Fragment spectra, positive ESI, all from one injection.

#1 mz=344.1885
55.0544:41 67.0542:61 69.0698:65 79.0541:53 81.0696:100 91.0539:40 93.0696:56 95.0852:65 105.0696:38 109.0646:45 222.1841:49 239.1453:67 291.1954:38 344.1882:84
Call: Best ion formula, uncertain: C17H30NO4S+. Confidence 0.54. Retention 356 s.
Annotated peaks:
- 55.0544 = C4H7+
- 67.0542 = C5H7+
- 69.0698 = C5H9+
- 79.0541 = C6H7+
- 81.0696 = C6H9+
- 91.0539 = C7H7+
- 93.0696 = C7H9+
- 95.0852 = C7H11+
- 105.0696 = C8H9+
- 109.0646 = C7H9O+
- 222.1841 = C14H24NO+
- 239.1453 = C14H23OS+
- 344.1882 = C17H30NO4S+ precursor

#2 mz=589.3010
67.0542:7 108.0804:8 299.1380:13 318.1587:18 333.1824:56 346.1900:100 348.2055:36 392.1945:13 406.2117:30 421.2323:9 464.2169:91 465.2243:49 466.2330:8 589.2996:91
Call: Likely formula C33H40N4O6 ([M+H]+, ion C33H41N4O6+). Likely class: Tetrapyrroles and derivatives. Confidence 0.84. Retention 357 s.
Annotated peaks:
- 67.0542 = C5H7+
- 108.0804 = C7H10N+
- 299.1380 = C17H19N2O3+
- 318.1587 = C20H20N3O+
- 333.1824 = C21H23N3O+•
- 346.1900 = C22H24N3O+
- 348.2055 = C22H26N3O+
- 392.1945 = C23H26N3O3+
- 406.2117 = C24H28N3O3+
- 421.2323 = C22H33N2O6+
- 464.2169 = C26H30N3O5+
- 466.2330 = C26H32N3O5+
- 589.2996 = C33H41N4O6+ precursor
Structure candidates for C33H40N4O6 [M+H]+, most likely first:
- CC=C1C(=CC2=NC(=Cc3[nH]c(CC4NC(=O)C(CC)=C4C)c(C)c3CCC(=O)O)C(CCC(=O)O)=C2C)NC(=O)C1C (in silico): 0.10
- something else: 0.90

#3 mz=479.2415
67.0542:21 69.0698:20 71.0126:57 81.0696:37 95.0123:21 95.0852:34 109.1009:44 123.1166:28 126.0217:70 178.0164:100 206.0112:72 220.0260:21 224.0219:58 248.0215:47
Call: Candidate ion formulas, none certain: C21H39N2O8S+ (100% of fragment height). If C21H39N2O8S+: fragments: 248.0215 C8H10NO6S+, 224.0219 C6H10NO6S+, 206.0112 C6H8NO5S+, 178.0164 C5H8NO4S+, 126.0217 C2H8NO3S+, 123.1166 C9H15+, 109.1009 C8H13+, 95.0852 C7H11+, 95.0123 C5H3O2+, 81.0696 C6H9+, 71.0126 C3H3O2+, 69.0698 C5H9+, 67.0542 C5H7+. Retention 359 s.

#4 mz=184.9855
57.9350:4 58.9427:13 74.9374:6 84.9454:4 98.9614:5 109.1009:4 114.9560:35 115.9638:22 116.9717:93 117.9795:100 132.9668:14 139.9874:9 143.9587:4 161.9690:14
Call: Likely inorganic or metal-containing ion. Confidence 0.80. Retention 365 s.

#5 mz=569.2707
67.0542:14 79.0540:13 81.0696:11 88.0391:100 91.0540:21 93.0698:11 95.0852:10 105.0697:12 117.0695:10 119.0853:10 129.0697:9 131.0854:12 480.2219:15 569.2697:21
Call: Likely formula C28H44N2O6S2 ([M+H]+, ion C28H45N2O6S2+). Confidence 0.78. Retention 366 s.
Annotated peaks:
- 67.0542 = C5H7+
- 79.0540 = C6H7+
- 81.0696 = C6H9+
- 88.0391 = C3H6NO2+
- 91.0540 = C7H7+
- 93.0698 = C7H9+
- 95.0852 = C7H11+
- 105.0697 = C8H9+
- 117.0695 = C9H9+
- 119.0853 = C9H11+
- 129.0697 = C10H9+
- 131.0854 = C10H11+
- 480.2219 = C25H38NO4S2+ loss of C3H7NO2
- 569.2697 = C28H45N2O6S2+ precursor

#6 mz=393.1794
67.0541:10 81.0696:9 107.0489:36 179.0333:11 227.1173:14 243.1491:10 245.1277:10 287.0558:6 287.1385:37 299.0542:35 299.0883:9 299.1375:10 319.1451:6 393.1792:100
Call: Best ion formula, uncertain: C23H25N2O4+. This scan alone may not settle the call. Confidence 0.72. Retention 367 s.
Annotated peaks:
- 67.0541 = C5H7+
- 81.0696 = C6H9+
- 107.0489 = C7H7O+
- 179.0333 = C9H7O4+
- 227.1173 = C14H15N2O+
- 243.1491 = C15H19N2O+
- 245.1277 = C14H17N2O2+
- 287.1385 = C16H19N2O3+
- 299.1375 = C17H19N2O3+ loss of C6H6O
- 393.1792 = C23H25N2O4+ precursor

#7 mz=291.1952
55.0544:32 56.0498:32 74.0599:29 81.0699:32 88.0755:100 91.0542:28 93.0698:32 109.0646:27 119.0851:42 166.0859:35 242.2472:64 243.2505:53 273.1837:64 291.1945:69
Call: Best ion formula, uncertain: C18H27O3+. Confidence 0.78. Retention 367 s.
Annotated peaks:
- 55.0544 = C4H7+
- 81.0699 = C6H9+
- 91.0542 = C7H7+
- 93.0698 = C7H9+
- 109.0646 = C7H9O+
- 119.0851 = C9H11+
- 273.1837 = C18H25O2+ loss of H2O
- 291.1945 = C18H27O3+ precursor

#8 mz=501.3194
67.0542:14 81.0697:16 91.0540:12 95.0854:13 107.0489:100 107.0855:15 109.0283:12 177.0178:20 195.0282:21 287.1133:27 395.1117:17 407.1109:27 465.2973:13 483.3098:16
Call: Best ion formula, uncertain: C30H45O6+. This scan alone may not settle the call. Confidence 0.80. Retention 368 s.
Annotated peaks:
- 67.0542 = C5H7+
- 81.0697 = C6H9+
- 91.0540 = C7H7+
- 95.0854 = C7H11+
- 107.0489 = C7H7O+
- 107.0855 = C8H11+
- 109.0283 = C6H5O2+
- 177.0178 = C9H5O4+
- 195.0282 = C9H7O5+
- 465.2973 = C30H41O4+ loss of 2 H2O
- 483.3098 = C30H43O5+ loss of H2O

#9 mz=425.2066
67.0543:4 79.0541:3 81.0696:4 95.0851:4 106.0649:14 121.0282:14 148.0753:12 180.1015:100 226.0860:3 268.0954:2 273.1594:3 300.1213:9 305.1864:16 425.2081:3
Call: Best ion formula, uncertain: C24H29N2O5+. Confidence 0.54. Retention 369 s.
Annotated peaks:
- 67.0543 = C5H7+
- 81.0696 = C6H9+
- 106.0649 = C7H8N+
- 121.0282 = C7H5O2+
- 148.0753 = C9H10NO+
- 180.1015 = C10H14NO2+
- 300.1213 = C17H18NO4+
- 305.1864 = C17H25N2O3+
- 425.2081 = C24H29N2O5+ precursor

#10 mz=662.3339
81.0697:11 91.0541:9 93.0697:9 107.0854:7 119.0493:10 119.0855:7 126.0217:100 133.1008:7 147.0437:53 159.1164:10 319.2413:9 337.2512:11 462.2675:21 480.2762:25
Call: Likely formula C35H51NO9S ([M+H]+, ion C35H52NO9S+). Likely class: Steroids and steroid derivatives. Confidence 0.86. Retention 369 s.
Annotated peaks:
- 81.0697 = C6H9+
- 91.0541 = C7H7+
- 93.0697 = C7H9+
- 107.0854 = C8H11+
- 119.0493 = C8H7O+
- 119.0855 = C9H11+
- 126.0217 = C2H8NO3S+
- 133.1008 = C10H13+
- 147.0437 = C9H7O2+
- 159.1164 = C12H15+
- 319.2413 = C24H31+
- 337.2512 = C24H33O+
- 480.2762 = C26H42NO5S+

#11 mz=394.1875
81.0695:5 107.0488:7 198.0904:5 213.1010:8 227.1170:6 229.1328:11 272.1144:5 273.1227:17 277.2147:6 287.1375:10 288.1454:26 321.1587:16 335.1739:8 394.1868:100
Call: Likely metal adduct ion. Confidence 0.58. Retention 370 s.

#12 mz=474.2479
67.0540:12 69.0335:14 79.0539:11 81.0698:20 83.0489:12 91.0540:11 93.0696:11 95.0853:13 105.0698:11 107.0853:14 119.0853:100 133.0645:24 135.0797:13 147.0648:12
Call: Best ion formula, uncertain: C26H36NO7+. Confidence 0.52. Retention 372 s.
Annotated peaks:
- 67.0540 = C5H7+
- 69.0335 = C4H5O+
- 79.0539 = C6H7+
- 81.0698 = C6H9+
- 83.0489 = C5H7O+
- 91.0540 = C7H7+
- 93.0696 = C7H9+
- 95.0853 = C7H11+
- 105.0698 = C8H9+
- 107.0853 = C8H11+
- 119.0853 = C9H11+
- 133.0645 = C9H9O+
- 135.0797 = C9H11O+
- 147.0648 = C6H11O4+

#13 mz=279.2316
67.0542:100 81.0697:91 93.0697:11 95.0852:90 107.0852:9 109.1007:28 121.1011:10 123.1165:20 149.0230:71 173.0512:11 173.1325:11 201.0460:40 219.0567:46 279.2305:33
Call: A weak lead: FA 18:2;O, C18H32O3, [M+H-H2O]+. Confidence 0.54. Retention 373 s.
Annotated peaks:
- 67.0542 = C5H7+
- 81.0697 = C6H9+
- 93.0697 = C7H9+
- 95.0852 = C7H11+
- 107.0852 = C8H11+
- 109.1007 = C8H13+
- 121.1011 = C9H13+
- 123.1165 = C9H15+
- 279.2305 = C18H31O2+ precursor

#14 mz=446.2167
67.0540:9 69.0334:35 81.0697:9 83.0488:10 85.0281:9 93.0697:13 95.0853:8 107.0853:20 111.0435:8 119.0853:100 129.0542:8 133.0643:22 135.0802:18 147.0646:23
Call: Candidate ion formulas, none certain: C24H32NO7+ (100% of fragment height). Top candidate: [M+NH4]+ of C24H28O7. If C24H32NO7+: assigned ions: 147.0646 C6H11O4+, 135.0802 C9H11O+, 133.0643 C9H9O+, 129.0542 C6H9O3+, 119.0853 C9H11+, 111.0435 C6H7O2+, 107.0853 C8H11+, 95.0853 C7H11+, 93.0697 C7H9+, 85.0281 C4H5O2+, 83.0488 C5H7O+, 81.0697 C6H9+, 69.0334 C4H5O+, 67.0540 C5H7+. Retention 379 s.

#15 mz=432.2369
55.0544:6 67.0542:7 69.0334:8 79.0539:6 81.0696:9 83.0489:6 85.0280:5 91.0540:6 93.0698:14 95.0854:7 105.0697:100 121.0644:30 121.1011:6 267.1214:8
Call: Best ion formula, uncertain: C24H34NO6+. Confidence 0.85. Retention 381 s.
Annotated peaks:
- 55.0544 = C4H7+
- 67.0542 = C5H7+
- 69.0334 = C4H5O+
- 79.0539 = C6H7+
- 81.0696 = C6H9+
- 83.0489 = C5H7O+
- 85.0280 = C4H5O2+
- 91.0540 = C7H7+
- 93.0698 = C7H9+
- 95.0854 = C7H11+
- 105.0697 = C8H9+
- 121.0644 = C8H9O+
- 121.1011 = C9H13+
- 267.1214 = C14H19O5+

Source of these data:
Organism: Mus musculus
Acquired on: Q Exactive
Study: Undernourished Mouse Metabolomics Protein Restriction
